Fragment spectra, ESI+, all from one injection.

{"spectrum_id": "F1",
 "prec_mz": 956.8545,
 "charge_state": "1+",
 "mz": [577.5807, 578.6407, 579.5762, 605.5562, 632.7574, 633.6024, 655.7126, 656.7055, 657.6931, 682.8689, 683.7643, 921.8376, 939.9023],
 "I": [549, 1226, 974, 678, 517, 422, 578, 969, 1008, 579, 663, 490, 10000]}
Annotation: Best ion formula, uncertain: C61H112NO6+. What was isolated is the M+2 isotope of that ion. tR 28.8 min.

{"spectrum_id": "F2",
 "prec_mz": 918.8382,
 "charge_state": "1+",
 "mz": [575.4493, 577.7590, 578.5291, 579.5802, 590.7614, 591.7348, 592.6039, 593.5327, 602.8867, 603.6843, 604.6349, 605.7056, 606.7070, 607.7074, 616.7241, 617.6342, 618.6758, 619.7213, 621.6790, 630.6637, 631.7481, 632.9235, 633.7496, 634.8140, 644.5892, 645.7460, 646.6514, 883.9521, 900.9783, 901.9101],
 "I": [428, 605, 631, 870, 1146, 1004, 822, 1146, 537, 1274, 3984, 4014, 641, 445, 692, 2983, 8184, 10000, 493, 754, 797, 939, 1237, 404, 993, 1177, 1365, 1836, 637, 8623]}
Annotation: Best ion formula, uncertain: C58H110NO6+. What was isolated is the M+2 isotope of that ion. tR 28.8 min.

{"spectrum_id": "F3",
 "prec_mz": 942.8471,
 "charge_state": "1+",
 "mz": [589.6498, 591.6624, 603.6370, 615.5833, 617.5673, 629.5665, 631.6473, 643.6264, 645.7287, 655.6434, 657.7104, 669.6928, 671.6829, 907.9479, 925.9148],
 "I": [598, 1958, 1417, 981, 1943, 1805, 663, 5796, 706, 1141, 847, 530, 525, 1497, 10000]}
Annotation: Best ion formula, uncertain: C60H112NO6+. tR 28.8 min.

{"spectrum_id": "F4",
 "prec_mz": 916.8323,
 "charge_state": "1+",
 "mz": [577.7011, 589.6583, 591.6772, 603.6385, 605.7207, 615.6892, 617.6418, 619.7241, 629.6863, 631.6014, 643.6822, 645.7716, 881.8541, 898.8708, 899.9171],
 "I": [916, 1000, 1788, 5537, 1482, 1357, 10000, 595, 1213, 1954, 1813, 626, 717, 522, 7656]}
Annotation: Best ion formula, uncertain: C58H110NO6+. tR 28.8 min.

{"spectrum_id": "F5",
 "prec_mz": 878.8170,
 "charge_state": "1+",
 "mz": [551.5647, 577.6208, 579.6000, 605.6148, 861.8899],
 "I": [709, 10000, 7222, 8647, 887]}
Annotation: Best ion formula, uncertain: C55H108NO6+. This scan alone may not settle the call. tR 29.1 min.

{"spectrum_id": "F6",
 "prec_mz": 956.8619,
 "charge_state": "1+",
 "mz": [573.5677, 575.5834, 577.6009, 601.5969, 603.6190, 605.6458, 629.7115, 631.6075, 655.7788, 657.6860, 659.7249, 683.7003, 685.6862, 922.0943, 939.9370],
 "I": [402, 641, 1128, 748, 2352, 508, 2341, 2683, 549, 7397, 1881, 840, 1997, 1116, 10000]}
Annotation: Best ion formula, uncertain: C61H114NO6+. tR 29.1 min.

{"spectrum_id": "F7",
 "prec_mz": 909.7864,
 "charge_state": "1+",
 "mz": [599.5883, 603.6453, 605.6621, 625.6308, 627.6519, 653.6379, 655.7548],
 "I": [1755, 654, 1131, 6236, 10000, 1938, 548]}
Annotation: Composition C57H106NaO6+; not identified further. This scan alone may not settle the call. tR 29.1 min.

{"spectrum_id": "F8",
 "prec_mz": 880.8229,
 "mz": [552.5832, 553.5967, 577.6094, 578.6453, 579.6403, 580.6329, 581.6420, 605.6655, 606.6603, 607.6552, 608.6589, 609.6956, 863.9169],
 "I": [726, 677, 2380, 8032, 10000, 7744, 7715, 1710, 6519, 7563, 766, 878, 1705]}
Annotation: Composition C55H108NO6+; not identified further. What was isolated is the M+2 isotope of that ion. tR 29.2 min.

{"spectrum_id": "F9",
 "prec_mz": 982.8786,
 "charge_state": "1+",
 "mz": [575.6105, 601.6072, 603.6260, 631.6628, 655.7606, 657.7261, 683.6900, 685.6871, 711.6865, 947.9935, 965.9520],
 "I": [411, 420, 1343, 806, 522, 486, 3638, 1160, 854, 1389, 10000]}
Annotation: Best ion formula, uncertain: C63H116NO6+. Much of the strong signal is not assigned to this ion. tR 29.2 min.

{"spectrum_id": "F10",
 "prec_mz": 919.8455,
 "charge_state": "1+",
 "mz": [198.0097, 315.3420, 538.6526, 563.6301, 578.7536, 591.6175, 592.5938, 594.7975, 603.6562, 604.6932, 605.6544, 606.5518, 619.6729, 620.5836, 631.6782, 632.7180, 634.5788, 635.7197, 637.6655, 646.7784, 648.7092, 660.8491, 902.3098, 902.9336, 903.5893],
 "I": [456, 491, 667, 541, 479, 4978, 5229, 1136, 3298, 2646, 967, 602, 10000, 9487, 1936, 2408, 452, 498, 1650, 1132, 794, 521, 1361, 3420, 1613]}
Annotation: Composition C57H111N2O6+; not identified further. Another ion of the same compound would help confirm this. Estimated probability 0.93. tR 29.2 min.
Peaks: 637.6655 C46H85+ | 635.7197 C43H91N2+ | 634.5788 C40H76NO4+ | 631.6782 C44H87O+ | 603.6562 C41H83N2+ | 591.6175 C39H79N2O+

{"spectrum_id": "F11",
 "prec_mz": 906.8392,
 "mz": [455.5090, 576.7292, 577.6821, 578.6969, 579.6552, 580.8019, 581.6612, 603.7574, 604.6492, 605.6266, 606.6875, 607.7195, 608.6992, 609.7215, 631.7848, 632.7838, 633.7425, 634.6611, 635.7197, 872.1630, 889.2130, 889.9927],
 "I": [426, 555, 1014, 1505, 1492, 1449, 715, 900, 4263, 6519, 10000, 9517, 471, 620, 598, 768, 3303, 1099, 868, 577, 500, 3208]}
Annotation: Best ion formula, uncertain: C57H110NO6+. What was isolated is the M+2 isotope of that ion. tR 29.2 min.

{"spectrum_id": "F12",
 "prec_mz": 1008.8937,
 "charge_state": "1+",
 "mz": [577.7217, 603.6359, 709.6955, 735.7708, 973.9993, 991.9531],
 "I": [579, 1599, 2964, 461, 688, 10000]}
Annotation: Best ion formula, uncertain: C65H118NO6+. Much of the strong signal is not assigned to this ion. tR 29.3 min.

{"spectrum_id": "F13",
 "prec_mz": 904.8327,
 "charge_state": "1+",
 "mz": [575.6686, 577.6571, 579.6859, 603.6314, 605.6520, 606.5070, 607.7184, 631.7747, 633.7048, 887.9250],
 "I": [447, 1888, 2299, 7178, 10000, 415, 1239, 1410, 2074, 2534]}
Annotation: Best ion formula, uncertain: C57H110NO6+. tR 29.3 min.

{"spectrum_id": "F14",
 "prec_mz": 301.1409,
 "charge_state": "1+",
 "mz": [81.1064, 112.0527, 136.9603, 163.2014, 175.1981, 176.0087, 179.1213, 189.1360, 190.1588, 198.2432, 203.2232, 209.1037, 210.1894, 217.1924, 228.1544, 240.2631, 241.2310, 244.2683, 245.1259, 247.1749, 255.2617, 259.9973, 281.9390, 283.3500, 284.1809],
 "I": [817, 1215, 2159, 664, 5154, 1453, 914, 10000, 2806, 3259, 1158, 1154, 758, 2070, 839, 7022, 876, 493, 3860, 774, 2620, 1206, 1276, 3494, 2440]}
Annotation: Best ion formula, uncertain: C16H22NaO4+. This scan alone may not settle the call. Much of the strong signal is not assigned to this ion. tR 29.3 min.

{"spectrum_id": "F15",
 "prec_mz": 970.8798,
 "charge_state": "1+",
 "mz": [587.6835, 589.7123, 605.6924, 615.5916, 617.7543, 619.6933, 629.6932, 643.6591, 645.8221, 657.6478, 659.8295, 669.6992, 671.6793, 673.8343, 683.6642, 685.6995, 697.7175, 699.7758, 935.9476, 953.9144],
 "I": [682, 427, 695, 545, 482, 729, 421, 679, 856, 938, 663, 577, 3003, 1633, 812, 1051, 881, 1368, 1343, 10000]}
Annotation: Best ion formula, uncertain: C62H116NO6+. Much of the strong signal is not assigned to this ion. tR 29.5 min.

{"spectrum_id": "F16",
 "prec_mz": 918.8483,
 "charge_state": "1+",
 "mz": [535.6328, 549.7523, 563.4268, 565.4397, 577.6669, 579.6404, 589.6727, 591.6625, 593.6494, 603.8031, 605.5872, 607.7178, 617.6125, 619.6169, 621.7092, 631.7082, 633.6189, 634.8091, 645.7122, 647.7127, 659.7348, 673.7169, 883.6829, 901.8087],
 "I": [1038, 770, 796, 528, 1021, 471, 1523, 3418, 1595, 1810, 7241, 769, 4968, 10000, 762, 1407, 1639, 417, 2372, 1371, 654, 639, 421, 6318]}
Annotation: Best ion formula, uncertain: C58H112NO6+. tR 29.5 min.

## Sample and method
Sample origin: Homo sapiens
Mass spectrometer: LTQ Orbitrap Velos
Study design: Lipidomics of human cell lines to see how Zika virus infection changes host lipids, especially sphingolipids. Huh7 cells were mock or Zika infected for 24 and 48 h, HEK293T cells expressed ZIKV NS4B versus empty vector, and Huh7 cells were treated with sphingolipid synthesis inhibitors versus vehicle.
Method: positive ion mode lipidomics, LC-MS/MS
Strain: Huh7 cell line
Dose: 30 uM
Material: cultured cells (lipid extract)
Time: 72 h
Dataset: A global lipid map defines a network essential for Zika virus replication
